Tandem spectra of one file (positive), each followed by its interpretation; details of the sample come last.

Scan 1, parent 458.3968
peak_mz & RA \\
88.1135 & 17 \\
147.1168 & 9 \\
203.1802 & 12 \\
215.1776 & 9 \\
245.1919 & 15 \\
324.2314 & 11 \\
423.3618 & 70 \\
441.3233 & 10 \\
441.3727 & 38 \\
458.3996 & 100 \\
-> Ion formula probably C30H52NO2+. This scan alone may not settle the call. Confidence 0.87. Retention 3.7 min.
Annotated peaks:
m/z 458.3996 precursor
m/z 441.3727 C30H49O2+ (loss of NH3)
m/z 423.3618 C30H47O+ (loss of H2O + NH3)
m/z 203.1802 C15H23+
m/z 147.1168 C11H15+

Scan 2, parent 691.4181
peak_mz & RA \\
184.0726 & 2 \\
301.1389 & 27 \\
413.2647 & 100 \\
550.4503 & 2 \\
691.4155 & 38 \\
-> Likely formula C40H60O8 ([M+Na]+, ion C40H60NaO8+). Confidence 0.75. Retention 3.7 min.
Annotated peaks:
m/z 691.4155 precursor
m/z 413.2647 C24H38NaO4+

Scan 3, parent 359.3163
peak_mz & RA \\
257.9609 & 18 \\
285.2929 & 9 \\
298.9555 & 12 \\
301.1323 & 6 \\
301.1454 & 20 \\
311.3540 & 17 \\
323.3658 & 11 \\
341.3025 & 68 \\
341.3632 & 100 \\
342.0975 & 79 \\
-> Ion formula probably C21H43O4+. Retention 3.7 min.

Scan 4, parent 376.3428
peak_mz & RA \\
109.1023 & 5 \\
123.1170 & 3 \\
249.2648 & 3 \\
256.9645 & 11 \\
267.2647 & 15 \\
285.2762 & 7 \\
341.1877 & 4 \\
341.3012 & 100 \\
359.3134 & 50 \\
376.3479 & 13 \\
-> Ion formula probably C21H46NO4+. This ion alone may not settle the call. Retention 3.7 min.

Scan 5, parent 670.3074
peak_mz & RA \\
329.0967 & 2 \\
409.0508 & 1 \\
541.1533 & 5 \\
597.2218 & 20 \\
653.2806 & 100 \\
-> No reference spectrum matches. No formula scored well. Mass differences fit NH3 to 653.2806. Retention 3.7 min.

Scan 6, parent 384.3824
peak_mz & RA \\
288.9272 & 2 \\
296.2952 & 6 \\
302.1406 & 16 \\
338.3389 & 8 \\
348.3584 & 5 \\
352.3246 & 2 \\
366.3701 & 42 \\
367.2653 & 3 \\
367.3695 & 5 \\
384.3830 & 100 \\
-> Ion formula probably C24H50NO2+. Retention 3.8 min.

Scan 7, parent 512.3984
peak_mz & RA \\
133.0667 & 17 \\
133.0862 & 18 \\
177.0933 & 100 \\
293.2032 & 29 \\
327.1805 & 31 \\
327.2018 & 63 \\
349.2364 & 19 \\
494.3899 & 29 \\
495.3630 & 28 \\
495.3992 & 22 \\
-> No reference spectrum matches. No formula scored well. Mass differences fit H2O to 494.3899. Small ions: 133.0862 C6H13O3+. Commonly read as 133.0862 (polyethylene glycol unit), though other structures fit. Retention 3.9 min.

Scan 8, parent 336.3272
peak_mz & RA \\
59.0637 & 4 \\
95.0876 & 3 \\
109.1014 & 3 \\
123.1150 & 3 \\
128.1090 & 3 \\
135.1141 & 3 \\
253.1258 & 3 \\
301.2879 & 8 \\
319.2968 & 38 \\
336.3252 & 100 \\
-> Ion formula C22H42NO+; adduct and structure open. This scan alone may not settle the call. Retention 3.9 min.

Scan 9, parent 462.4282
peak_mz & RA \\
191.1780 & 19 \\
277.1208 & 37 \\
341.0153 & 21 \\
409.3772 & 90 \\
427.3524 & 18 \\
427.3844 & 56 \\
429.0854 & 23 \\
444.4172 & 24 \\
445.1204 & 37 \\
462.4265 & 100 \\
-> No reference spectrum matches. No formula scored well. Mass differences fit H2O to 444.4172. Retention 4.0 min.

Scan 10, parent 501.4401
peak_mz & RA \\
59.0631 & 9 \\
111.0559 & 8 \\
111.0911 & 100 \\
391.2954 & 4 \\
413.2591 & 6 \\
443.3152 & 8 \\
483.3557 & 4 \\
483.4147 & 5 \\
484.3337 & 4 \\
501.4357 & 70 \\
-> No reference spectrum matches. Ranked ion formulas (unconfirmed): C32H57N2O2+ 0.23. Small ions: 111.0911 C6H11N2+, 111.0559 C5H7N2O+. Retention 4.0 min.

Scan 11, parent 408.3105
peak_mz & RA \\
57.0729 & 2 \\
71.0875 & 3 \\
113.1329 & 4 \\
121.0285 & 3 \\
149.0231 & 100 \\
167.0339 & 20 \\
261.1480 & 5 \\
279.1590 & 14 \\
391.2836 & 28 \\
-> Likely formula C24H38O4 ([M+NH4]+, ion C24H42NO4+). Confidence 0.87. Retention 4.0 min.
Annotated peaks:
m/z 391.2836 C24H39O4+ (loss of NH3)
m/z 279.1590 C16H23O4+
m/z 167.0339 C8H7O4+
m/z 149.0231 C8H5O3+
Ranked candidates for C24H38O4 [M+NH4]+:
Bis(2-ethylhexyl) terephthalate, CCCCC(CC)COC(=O)c1ccc(C(=O)OCC(CC)CCCC)cc1 30%
bis(2-ethylhexyl) benzene-1,3-dicarboxylate, CCCCC(CC)COC(=O)c1cccc(C(=O)OCC(CC)CCCC)c1 9%
dioctyl benzene-1,4-dicarboxylate, CCCCCCCCOC(=O)c1ccc(C(=O)OCCCCCCCC)cc1 6%
bis(6-methylheptyl) benzene-1,3-dicarboxylate, CC(C)CCCCCOC(=O)c1cccc(C(=O)OCCCCCC(C)C)c1 4%
dioctyl benzene-1,3-dicarboxylate, CCCCCCCCOC(=O)c1cccc(C(=O)OCCCCCCCC)c1 4%
none of these 47%

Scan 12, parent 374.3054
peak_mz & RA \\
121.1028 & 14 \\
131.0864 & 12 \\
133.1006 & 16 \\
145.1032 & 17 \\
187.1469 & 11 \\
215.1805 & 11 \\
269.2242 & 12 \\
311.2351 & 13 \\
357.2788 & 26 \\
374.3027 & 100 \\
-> Ion formula probably C24H40NO2+. Confidence 0.69. Retention 4.2 min.
Annotated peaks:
m/z 374.3027 precursor
m/z 357.2788 C24H37O2+ (loss of NH3)
m/z 311.2351 C22H31O+ (loss of C2H9NO)
m/z 215.1805 C16H23+
m/z 133.1006 C10H13+
m/z 131.0864 C10H11+

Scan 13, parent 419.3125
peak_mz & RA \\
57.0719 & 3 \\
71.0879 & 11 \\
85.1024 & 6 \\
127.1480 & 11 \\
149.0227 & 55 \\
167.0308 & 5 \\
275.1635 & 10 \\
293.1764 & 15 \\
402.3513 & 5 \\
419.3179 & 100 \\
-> Likely formula C26H42O4 ([M+H]+, ion C26H43O4+). Class: Benzene and substituted derivatives. This scan alone may not settle the call. Confidence 0.79. Retention 4.3 min.
Annotated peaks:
m/z 419.3179 precursor
m/z 275.1635 C17H23O3+
m/z 149.0227 C8H5O3+
m/z 127.1480 C9H19+
Ranked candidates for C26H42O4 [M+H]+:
Diisononyl phthalate, CC(C)CCCCCCOC(=O)c1ccccc1C(=O)OCCCCCCC(C)C 29%
Bis(3,5,5-trimethylhexyl) phthalate, CC(CCOC(=O)c1ccccc1C(=O)OCCC(C)CC(C)(C)C)CC(C)(C)C 8%
none of these 63%

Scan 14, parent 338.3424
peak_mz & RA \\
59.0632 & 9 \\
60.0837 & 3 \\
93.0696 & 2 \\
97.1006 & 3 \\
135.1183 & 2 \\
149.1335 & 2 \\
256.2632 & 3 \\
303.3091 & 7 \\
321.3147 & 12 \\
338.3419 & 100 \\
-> Ion formula probably C22H44NO+. Retention 4.3 min.

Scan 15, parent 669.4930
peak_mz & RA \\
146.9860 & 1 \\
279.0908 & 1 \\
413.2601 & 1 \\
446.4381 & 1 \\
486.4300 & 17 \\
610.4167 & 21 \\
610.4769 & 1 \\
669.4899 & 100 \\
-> Ion formula probably C35H71N2NaO6P+. Retention 4.3 min.

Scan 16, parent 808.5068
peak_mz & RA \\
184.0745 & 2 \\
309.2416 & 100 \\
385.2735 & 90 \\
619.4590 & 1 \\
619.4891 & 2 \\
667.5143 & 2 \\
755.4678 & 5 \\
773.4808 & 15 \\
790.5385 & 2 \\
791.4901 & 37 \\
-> Ion formula probably C44H75NO10P+. Retention 4.4 min.
Annotated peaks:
m/z 755.4678 C44H68O8P+ (loss of 2 H2O + NH3)
m/z 385.2735 C25H37O3+
m/z 309.2416 C19H33O3+

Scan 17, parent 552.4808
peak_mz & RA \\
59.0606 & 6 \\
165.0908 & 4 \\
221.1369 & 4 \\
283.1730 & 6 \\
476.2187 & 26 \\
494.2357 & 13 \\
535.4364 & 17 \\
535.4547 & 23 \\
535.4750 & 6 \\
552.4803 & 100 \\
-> Ion formula probably C30H66NO7+. This scan alone may not settle the call. Retention 4.5 min.

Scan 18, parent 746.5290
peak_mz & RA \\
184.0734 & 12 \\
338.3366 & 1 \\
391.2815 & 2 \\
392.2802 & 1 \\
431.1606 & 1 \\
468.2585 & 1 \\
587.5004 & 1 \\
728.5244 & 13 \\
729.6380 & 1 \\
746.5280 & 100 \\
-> Likely the lipid PC 32:2;O (C40H76NO9P, [M+H]+). Confidence 0.72. Retention 4.5 min.
Annotated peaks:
m/z 746.5280 precursor
m/z 728.5244 C40H75NO8P+ (loss of H2O)
m/z 587.5004 C38H67O4+
m/z 392.2802 C23H38NO4+
m/z 184.0734 C5H15NO4P+

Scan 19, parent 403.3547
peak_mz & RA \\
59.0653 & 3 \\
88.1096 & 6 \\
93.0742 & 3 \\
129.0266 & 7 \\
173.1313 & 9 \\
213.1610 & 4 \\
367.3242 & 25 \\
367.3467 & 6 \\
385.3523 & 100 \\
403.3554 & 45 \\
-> Ion formula probably C27H47O2+. This scan alone may not settle the call. Retention 4.5 min.

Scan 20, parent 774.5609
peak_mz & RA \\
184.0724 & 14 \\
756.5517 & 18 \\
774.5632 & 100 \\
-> Likely formula C42H80NO9P ([M+H]+, ion C42H81NO9P+). Class: Glycerophospholipids. Confidence 0.79. Retention 4.5 min.
Annotated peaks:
m/z 774.5632 precursor
m/z 756.5517 C42H79NO8P+ (loss of H2O)
m/z 184.0724 C5H15NO4P+

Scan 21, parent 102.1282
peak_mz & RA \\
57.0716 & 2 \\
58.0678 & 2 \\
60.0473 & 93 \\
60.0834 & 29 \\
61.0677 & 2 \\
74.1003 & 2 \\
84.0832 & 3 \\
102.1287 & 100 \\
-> Ion formula probably C6H16N+. Retention 4.6 min.

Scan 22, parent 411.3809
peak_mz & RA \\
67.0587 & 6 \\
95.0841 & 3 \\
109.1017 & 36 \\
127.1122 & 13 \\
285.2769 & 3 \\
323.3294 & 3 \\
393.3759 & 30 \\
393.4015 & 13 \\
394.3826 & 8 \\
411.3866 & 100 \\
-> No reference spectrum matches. No formula scored well. Small ions: 127.1122 C8H15O+, 109.1017 C8H13+. Retention 4.6 min.

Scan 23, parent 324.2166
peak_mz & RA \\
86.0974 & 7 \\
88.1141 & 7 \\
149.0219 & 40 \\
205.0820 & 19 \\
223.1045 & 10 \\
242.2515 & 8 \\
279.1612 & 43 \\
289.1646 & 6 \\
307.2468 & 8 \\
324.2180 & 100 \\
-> Ion formula C18H30NO4+; adduct and structure open. This scan alone may not settle the call. Retention 4.6 min.

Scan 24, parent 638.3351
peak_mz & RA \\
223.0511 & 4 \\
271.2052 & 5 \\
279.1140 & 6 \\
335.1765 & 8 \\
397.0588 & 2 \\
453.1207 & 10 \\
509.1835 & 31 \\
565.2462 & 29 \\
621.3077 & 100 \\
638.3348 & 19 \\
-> Ion formula probably C33H54NO7P2+. Confidence 0.59. Retention 4.6 min.
Annotated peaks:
m/z 638.3348 precursor
m/z 621.3077 C33H51O7P2+ (loss of NH3)
m/z 565.2462 C29H43O7P2+ (loss of C4H11N)
m/z 509.1835 C25H35O7P2+
m/z 453.1207 C21H27O7P2+
m/z 335.1765 C19H28O3P+
m/z 279.1140 C15H20O3P+
m/z 271.2052 C19H27O+
m/z 223.0511 C11H12O3P+
Ranked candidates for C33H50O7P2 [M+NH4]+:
CC(C)(C)c1ccc(OP2OCC3(CO2)COP(=O)(Oc2ccc(C(C)(C)C)cc2C(C)(C)C)OC3)c(C(C)(C)C)c1 39%
none of these 61%

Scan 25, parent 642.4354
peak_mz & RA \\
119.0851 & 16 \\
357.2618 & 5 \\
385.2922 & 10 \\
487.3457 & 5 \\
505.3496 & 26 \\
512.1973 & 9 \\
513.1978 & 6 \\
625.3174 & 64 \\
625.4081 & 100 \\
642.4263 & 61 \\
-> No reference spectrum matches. No formula scored well. Mass differences fit NH3 to 625.4081. Small ions: 119.0851 C9H11+. Retention 4.6 min.

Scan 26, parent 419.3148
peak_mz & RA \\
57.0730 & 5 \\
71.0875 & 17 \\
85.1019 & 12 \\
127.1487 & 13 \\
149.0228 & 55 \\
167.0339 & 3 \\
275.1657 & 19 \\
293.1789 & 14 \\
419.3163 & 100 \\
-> [M+H]+ of C26H42O4; probably Diisononyl phthalate, CC(C)CCCCCCOC(=O)c1ccccc1C(=O)OCCCCCCC(C)C or a near isomer. Class: Benzene and substituted derivatives. Confidence 0.76. Retention 4.7 min.
Annotated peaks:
m/z 419.3163 precursor
m/z 167.0339 C8H7O4+
m/z 149.0228 C8H5O3+
m/z 127.1487 C9H19+
m/z 85.1019 C6H13+
Ranked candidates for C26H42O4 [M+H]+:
Diisononyl phthalate, CC(C)CCCCCCOC(=O)c1ccccc1C(=O)OCCCCCCC(C)C 76%
Bis(3,5,5-trimethylhexyl) phthalate, CC(CCOC(=O)c1ccccc1C(=O)OCCC(C)CC(C)(C)C)CC(C)(C)C 8%
none of these 16%

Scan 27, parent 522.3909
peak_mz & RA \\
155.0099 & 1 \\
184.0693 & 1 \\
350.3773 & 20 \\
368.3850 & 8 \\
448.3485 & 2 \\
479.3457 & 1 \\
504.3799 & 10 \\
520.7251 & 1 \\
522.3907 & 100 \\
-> Tentatively the lipid LPE O-22:1 (C27H56NO6P, [M+H]+). Confidence 0.91. Retention 4.7 min.
Annotated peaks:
m/z 522.3907 precursor
m/z 504.3799 C27H55NO5P+ (loss of H2O)
m/z 350.3773 C24H48N+
m/z 155.0099 C3H8O5P+

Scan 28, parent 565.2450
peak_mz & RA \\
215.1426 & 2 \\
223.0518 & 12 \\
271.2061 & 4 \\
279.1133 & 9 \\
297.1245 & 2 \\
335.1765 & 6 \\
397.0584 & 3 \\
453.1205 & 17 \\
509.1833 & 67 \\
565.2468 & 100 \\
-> Ion formula probably C29H43O7P2+. Confidence 0.58. Retention 4.7 min.
Annotated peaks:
m/z 565.2468 precursor
m/z 509.1833 C25H35O7P2+ (loss of C4H8)
m/z 453.1205 C21H27O7P2+
m/z 271.2061 C19H27O+
m/z 223.0518 C11H12O3P+

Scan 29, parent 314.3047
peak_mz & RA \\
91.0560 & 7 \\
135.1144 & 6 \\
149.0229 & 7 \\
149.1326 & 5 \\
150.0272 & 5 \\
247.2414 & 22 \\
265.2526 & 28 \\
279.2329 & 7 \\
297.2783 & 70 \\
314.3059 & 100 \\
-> Tentatively the lipid FA 18:1 methyl ester (C19H36O2, [M+NH4]+). This scan alone may not settle the call. Confidence 0.67. Retention 4.8 min.
Annotated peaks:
m/z 314.3059 precursor
m/z 297.2783 C19H37O2+ (loss of NH3)
m/z 265.2526 C18H33O+ (loss of CH7NO)
m/z 247.2414 C18H31+ (loss of CH9NO2)
m/z 149.1326 C11H17+

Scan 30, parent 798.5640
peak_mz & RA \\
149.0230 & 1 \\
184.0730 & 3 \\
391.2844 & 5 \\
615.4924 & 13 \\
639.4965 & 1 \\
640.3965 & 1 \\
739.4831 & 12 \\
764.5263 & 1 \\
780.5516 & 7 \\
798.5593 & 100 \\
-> Likely the lipid PC 34:1;O (C42H82NO9P, [M+Na]+). Confidence 0.81. Retention 4.9 min.
Annotated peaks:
m/z 798.5593 precursor
m/z 780.5516 C42H80NNaO8P+ (loss of H2O)
m/z 640.3965 C32H60NNaO8P+
m/z 391.2844 C24H39O4+
m/z 149.0230 C8H5O3+

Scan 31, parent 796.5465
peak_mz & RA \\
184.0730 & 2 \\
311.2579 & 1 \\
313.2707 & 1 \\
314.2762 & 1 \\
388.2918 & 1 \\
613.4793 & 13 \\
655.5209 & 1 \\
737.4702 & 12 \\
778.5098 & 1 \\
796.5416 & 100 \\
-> Ion formula probably C42H80NNaO9P+. Class: Glycerophospholipids. This scan alone may not settle the call. Confidence 0.79. Retention 5.0 min.
Annotated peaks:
m/z 796.5416 precursor
m/z 737.4702 C39H71NaO9P+ (loss of C3H9N)
m/z 655.5209 C40H73NaO3P+
m/z 311.2579 C19H35O3+

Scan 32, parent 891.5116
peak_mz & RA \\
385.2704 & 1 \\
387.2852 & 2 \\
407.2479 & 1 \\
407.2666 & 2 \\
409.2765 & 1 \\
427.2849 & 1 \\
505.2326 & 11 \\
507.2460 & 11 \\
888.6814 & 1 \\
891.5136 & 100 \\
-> Ion formula probably C50H77NaO10P+. Retention 5.0 min.
Annotated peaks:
m/z 891.5136 precursor
m/z 507.2460 C25H41NaO7P+
m/z 427.2849 C27H39O4+
m/z 407.2666 C22H41NaO3P+
m/z 387.2852 C23H40NaO3+

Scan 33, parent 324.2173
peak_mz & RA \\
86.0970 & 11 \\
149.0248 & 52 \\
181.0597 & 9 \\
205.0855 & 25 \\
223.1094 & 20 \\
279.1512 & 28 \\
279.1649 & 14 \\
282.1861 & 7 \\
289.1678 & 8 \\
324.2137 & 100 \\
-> Ion formula probably C18H30NO4+. The call may need more than this one scan. Retention 5.0 min.

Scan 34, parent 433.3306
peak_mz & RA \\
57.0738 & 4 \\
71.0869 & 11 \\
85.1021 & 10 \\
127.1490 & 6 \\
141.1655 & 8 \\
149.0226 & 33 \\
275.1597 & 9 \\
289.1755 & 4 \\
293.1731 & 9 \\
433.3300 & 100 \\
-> Likely formula C27H44O4 ([M+H]+, ion C27H45O4+). Class: Benzene and substituted derivatives. This scan alone may not settle the call. Confidence 0.92. Retention 5.0 min.
Annotated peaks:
m/z 433.3300 precursor
m/z 293.1731 C17H25O4+
m/z 149.0226 C8H5O3+
m/z 127.1490 C9H19+
m/z 85.1021 C6H13+
Ranked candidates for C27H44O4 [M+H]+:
2-O-decyl 1-O-nonyl benzene-1,2-dicarboxylate, CCCCCCCCCCOC(=O)c1ccccc1C(=O)OCCCCCCCCC 13%
none of these 87%

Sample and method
Sample origin: Homo sapiens
Time: 24 hours
Treatment: BSA-oleic acid
Genotype: scrambled control
Method: positive mode QTOF
Medium: delipidated serum DMEM
Strain: HuH-7_Lok
Material: cells
Dose: 200 uM
Study: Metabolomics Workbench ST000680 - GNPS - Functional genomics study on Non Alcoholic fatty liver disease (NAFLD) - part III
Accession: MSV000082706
